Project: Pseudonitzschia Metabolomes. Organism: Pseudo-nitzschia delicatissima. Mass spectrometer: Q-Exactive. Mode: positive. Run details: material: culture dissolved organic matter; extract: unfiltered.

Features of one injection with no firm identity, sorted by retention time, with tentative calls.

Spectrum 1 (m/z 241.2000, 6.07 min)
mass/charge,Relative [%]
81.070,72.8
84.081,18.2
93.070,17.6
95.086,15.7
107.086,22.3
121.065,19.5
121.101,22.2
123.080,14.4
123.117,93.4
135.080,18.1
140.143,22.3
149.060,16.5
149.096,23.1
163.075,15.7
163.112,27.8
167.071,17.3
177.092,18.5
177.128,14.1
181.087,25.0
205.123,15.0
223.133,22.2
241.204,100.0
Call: Low-mass fragments fit 123.117 C9H15+, 95.086 C7H11+, 81.070 C6H9+.

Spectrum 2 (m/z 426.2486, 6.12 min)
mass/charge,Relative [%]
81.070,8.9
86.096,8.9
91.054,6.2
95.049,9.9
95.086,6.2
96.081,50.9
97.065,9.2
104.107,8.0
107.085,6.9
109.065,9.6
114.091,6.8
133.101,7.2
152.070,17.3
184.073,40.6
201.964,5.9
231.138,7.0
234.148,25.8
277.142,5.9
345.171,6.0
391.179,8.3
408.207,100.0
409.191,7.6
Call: Low-mass fragments fit 133.101 C10H13+, 109.065 C7H9O+, 107.085 C8H11+, 104.107 C5H14NO+, 97.065 C6H9O+, 96.081 C6H10N+, 95.086 C7H11+, 95.049 C6H7O+, 91.054 C7H7+, 86.096 C5H12N+, 81.070 C6H9+.

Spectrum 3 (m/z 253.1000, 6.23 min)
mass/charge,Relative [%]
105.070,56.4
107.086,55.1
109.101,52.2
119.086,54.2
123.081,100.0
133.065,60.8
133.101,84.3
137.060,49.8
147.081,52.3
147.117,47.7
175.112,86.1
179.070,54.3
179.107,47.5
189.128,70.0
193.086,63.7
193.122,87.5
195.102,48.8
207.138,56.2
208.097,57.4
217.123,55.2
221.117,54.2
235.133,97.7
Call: Precursor loses HCl to 217.123. Low-mass fragments fit 147.117 C11H15+, 133.101 C10H13+, 123.081 C8H11O+, 119.086 C9H11+, 109.101 C8H13+, 107.086 C8H11+, 105.070 C8H9+.

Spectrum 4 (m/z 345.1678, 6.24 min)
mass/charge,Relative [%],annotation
93.070,1.0,
95.010,0.9,
95.049,1.0,
107.085,1.8,
109.064,1.8,
119.086,0.7,
121.064,0.9,
123.080,2.0,
145.100,0.7,
149.095,0.7,
151.074,0.9,
159.116,0.7,
169.100,0.7,
177.089,0.7,
197.096,0.7,
207.138,1.1,
217.120,1.0,
231.135,2.4,
243.137,1.0,
273.146,59.5,C15H22NaO3+ loss of C3H4O2
327.157,2.1,
345.166,100.0,C18H26NaO5+ (precursor)
Call: C18H26NaO5+; most likely C18H26O5 as [M+Na]+. No structure assigned. Confidence 0.73.

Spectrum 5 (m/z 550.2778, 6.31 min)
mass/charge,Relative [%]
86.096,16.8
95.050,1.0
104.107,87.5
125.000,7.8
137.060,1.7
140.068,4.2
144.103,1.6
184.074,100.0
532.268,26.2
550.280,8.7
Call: Precursor loses H2O to 532.268. Tentative formulas, best first: C25H45NO10P+, score 0.53; C30H41NNaO7+, score 0.46. The first would be C25H44NO10P as [M+H]+. If C25H45NO10P+: assigned ions: 532.268 C25H43NO9P+, 184.074 C5H15NO4P+, 125.000 C2H6O4P+, 104.107 C5H14NO+, 86.096 C5H12N+.

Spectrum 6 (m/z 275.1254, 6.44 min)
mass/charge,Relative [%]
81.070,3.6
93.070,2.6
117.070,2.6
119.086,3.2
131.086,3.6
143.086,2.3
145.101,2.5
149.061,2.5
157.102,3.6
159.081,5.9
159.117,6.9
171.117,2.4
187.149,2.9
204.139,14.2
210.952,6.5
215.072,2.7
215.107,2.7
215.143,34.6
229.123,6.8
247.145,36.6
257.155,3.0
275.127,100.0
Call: Ion formula C14H20NaO4+; adduct and structure open. This ion alone may not settle the call.

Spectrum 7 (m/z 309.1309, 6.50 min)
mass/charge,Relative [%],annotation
83.086,9.9,C6H11+
95.049,3.1,C6H7O+
97.065,3.4,C6H9O+
107.086,5.4,C8H11+
109.065,3.6,C7H9O+
119.086,4.3,C9H11+
121.101,3.6,C9H13+
123.081,4.3,C8H11O+
125.096,3.7,C8H13O+
137.060,3.0,C8H9O2+
151.076,4.4,C9H11O2+
161.097,4.1,C11H13O+
175.112,3.0,C12H15O+
203.107,4.4,C13H15O2+
217.123,3.6,C14H17O2+ loss of H5NaO4
231.101,3.7,C14H15O3+ loss of H7NaO3
231.138,4.5,
245.154,3.1,
249.110,38.5,C12H18NaO4+ loss of C2H4O2
273.148,3.0,
291.159,5.5,
309.131,100.0,C14H22NaO6+ (precursor)
Call: Tentative composition C14H22NaO6+. Confidence 0.89.

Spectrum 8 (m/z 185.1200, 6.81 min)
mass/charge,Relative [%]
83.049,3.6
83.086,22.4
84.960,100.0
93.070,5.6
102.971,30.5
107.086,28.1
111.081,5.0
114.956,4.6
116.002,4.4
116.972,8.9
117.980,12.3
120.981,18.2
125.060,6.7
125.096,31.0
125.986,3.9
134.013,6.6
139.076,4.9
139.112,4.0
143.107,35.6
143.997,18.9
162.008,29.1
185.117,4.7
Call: Tentative composition C10H17O3+. Some main peaks are unassigned, so the spectrum may be mixed.

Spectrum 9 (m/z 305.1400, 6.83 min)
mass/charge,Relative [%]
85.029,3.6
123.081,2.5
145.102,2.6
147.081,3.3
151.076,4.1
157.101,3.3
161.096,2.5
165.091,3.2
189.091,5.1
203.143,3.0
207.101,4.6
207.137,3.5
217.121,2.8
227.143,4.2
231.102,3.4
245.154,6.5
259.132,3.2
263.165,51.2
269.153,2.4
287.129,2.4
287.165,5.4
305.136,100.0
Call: Low-mass fragments fit 157.101 C12H13+, 145.102 C11H13+, 85.029 C4H5O2+.

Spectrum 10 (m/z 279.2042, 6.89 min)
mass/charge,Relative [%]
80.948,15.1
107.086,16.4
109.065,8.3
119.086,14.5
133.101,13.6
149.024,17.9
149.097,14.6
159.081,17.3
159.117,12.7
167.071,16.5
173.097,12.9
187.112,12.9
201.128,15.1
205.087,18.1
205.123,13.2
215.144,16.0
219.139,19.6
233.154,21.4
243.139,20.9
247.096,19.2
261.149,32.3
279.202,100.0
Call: No annotation.

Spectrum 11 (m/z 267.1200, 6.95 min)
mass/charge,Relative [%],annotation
93.070,11.8,C7H9+
95.086,11.9,C7H11+
97.065,11.5,C6H9O+
107.086,15.4,C8H11+
109.065,11.9,C7H9O+
119.086,13.9,C9H11+
121.101,17.7,C9H13+
123.080,12.7,C8H11O+
133.102,11.8,C10H13+
139.076,25.1,C8H11O2+
147.081,12.9,C10H11O+
151.076,30.3,C9H11O2+
161.097,12.0,C11H13O+
189.091,11.7,C12H13O2+ loss of H7NaO3
189.127,17.3,
193.086,23.1,C11H13O3+ loss of CH7NaO2
207.138,11.9,
213.128,14.2,
221.117,12.6,
231.139,26.7,
249.149,44.3,
267.121,100.0,C12H20NaO5+ (precursor)
Call: Tentative composition C12H20NaO5+. Confidence 0.61.

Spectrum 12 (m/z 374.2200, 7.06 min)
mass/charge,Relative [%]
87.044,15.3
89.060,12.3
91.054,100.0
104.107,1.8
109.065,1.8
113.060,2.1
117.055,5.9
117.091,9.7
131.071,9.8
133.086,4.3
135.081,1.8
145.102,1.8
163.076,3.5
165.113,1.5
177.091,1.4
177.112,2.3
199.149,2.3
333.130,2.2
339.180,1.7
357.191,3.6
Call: Low-mass fragments fit 131.071 C6H11O3+, 117.091 C6H13O2+, 117.055 C5H9O3+, 91.054 C7H7+, 89.060 C4H9O2+, 87.044 C4H7O2+. Often a marker: 91.054 (benzyl or tropylium); isomers are possible. Tentative formulas, best first: C17H33N3O4P+, score 0.16.

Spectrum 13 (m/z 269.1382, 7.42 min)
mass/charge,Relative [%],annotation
91.054,7.7,C7H7+
93.070,8.7,C7H9+
107.086,11.4,C8H11+
121.101,11.4,C9H13+
123.081,6.8,C8H11O+
125.096,8.8,C8H13O+
131.086,9.5,C10H11+
135.081,23.5,C9H11O+
149.096,44.9,C10H13O+
151.076,10.7,C9H11O2+
153.091,19.6,C9H13O2+
159.081,26.2,C11H11O+
161.060,7.9,
167.107,23.0,C10H15O2+
173.133,7.3,C13H17+ loss of CH4O5
177.091,100.0,C11H13O2+ loss of C3H8O3
179.071,8.9,C10H11O3+ loss of C4H10O2
195.102,47.0,C11H15O3+ loss of C3H6O2
219.139,9.1,
237.113,12.8,C13H17O4+ loss of CH4O
255.123,49.6,C13H19O5+ loss of CH2
269.137,23.9,C14H21O5+ (precursor)
Call: C14H21O5+; most likely C14H20O5 as [M+H]+. No structure assigned. Confidence 0.88.

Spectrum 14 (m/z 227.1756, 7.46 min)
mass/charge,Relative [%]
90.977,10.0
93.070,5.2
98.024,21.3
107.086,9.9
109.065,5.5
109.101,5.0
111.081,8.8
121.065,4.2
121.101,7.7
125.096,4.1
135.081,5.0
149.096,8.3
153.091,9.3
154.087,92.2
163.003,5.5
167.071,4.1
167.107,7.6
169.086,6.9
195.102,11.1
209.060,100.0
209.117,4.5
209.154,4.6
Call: Low-mass fragments fit 154.087 C8H12NO2+, 121.101 C9H13+, 111.081 C7H11O+, 109.065 C7H9O+, 107.086 C8H11+, 98.024 C4H4NO2+, 93.070 C7H9+.

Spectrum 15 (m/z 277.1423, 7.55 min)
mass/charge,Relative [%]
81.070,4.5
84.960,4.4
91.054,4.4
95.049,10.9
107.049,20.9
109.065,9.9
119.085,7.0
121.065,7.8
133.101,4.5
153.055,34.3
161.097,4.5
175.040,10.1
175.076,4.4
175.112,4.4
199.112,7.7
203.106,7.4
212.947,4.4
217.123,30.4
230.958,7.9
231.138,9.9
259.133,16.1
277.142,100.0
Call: Precursor loses H2O to 259.133, CH2O2 to 231.138. Tentative formulas, best first: C16H21O4+, score 0.88. If C16H21O4+: main product ions: 259.133 C16H19O3+, 231.138 C15H19O2+, 217.123 C14H17O2+, 203.106 C13H15O2+, 199.112 C14H15O+, 175.112 C12H15O+, 175.076 C11H11O2+, 175.040 C10H7O3+, 161.097 C11H13O+, 153.055 C8H9O3+, 133.101 C10H13+, 121.065 C8H9O+, 119.085 C9H11+, 109.065 C7H9O+, 107.049 C7H7O+, 95.049 C6H7O+, 91.054 C7H7+, 81.070 C6H9+. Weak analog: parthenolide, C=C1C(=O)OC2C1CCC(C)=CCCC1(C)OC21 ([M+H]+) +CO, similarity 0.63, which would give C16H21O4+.

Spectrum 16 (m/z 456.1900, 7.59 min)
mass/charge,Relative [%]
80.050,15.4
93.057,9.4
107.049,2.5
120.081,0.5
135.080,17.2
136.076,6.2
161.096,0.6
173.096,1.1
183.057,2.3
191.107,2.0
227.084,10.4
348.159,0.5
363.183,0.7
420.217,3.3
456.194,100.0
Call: Low-mass fragments fit 136.076 C8H10NO+, 135.080 C9H11O+, 107.049 C7H7O+, 80.050 C5H6N+. Often a marker: 136.076 (tyrosine immonium); isomers are possible. Tentative formulas, best first: C20H31N3O7P+, score 0.27.

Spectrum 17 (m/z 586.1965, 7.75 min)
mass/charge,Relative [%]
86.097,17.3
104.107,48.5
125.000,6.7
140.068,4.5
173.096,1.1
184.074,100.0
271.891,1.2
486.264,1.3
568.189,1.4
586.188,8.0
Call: Low-mass fragments fit 104.107 C5H14NO+, 86.097 C5H12N+. Often a marker: 104.107 (choline); isomers are possible. Tentative formulas, best first: C21H41NNaO12S2+, score 0.09.

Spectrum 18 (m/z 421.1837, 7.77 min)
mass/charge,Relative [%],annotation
81.070,7.9,C6H9+
83.086,5.1,C6H11+
91.055,5.6,C7H7+
95.049,7.0,C6H7O+
104.107,6.4,
107.086,16.6,C8H11+
109.102,4.5,C8H13+
119.085,4.6,C9H11+
133.101,5.2,C10H13+
149.096,7.8,C10H13O+
170.061,8.2,
177.092,4.9,C11H13O2+
193.084,6.2,C9H14NaO3+
198.215,4.8,
207.100,7.2,C10H16NaO3+
275.121,4.6,
277.142,8.2,C14H22NaO4+
329.137,7.7,
361.163,25.3,C18H26NaO6+ loss of C2H4O2
375.180,5.0,C19H28NaO6+ loss of CH2O2
389.155,31.1,
421.182,100.0,C20H30NaO8+ (precursor)
Call: Tentative composition C20H30NaO8+. Confidence 0.79.

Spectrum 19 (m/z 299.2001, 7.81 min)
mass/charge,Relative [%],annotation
79.055,25.0,C6H7+
95.086,59.0,C7H11+
97.065,24.7,C6H9O+
105.070,27.5,C8H9+
107.086,51.7,C8H11+
109.065,24.4,C7H9O+
109.101,53.4,C8H13+
121.101,51.6,C9H13+
123.081,50.9,C8H11O+
131.086,45.8,C10H11+
133.101,47.7,C10H13+
135.081,26.2,C9H11O+
145.101,23.3,C11H13+
157.102,25.1,C12H13+
159.116,49.3,
171.117,29.1,C13H15+
183.118,45.1,C14H15+
185.097,23.6,C13H13O+
187.112,53.5,C13H15O+
201.091,53.1,C13H13O2+ loss of C7H14
267.113,88.8,
299.197,100.0,
Call: Ion formula C20H27O2+; adduct and structure open. Confidence 0.98.

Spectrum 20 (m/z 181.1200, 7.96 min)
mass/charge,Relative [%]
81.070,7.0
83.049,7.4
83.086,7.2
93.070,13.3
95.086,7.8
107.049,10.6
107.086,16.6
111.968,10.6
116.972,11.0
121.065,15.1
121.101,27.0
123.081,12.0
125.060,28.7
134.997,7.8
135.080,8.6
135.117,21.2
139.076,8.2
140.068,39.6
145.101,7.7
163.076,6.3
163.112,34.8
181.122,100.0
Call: Low-mass fragments fit 135.080 C9H11O+, 123.081 C8H11O+, 121.065 C8H9O+, 107.086 C8H11+, 107.049 C7H7O+, 83.086 C6H11+.

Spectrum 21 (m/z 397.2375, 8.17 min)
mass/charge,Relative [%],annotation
81.070,1.5,
93.070,2.8,
107.086,3.5,
121.101,3.5,
123.081,2.6,
125.060,12.7,C7H9O2+
135.117,1.5,
137.060,2.8,
139.075,5.3,C8H11O2+
145.101,6.7,C11H13+
163.112,100.0,C11H15O+
167.070,41.6,C9H11O3+
173.096,3.9,
177.127,6.6,C12H17O+
181.122,5.5,C11H17O2+
195.138,8.2,C12H19O2+
201.091,1.5,
205.123,22.7,C13H17O2+
223.133,37.6,C13H19O3+
224.142,3.3,
379.227,1.4,
379.315,4.0,
Call: Ion formula C25H33O4+; adduct and structure open. This scan alone may not settle the call. Confidence 0.94.

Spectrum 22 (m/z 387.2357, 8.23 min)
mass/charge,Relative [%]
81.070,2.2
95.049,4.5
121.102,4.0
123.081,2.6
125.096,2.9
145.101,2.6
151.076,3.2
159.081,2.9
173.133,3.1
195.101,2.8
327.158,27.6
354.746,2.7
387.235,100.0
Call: Tentative composition C18H36NaO7+. This ion alone may not settle the call.
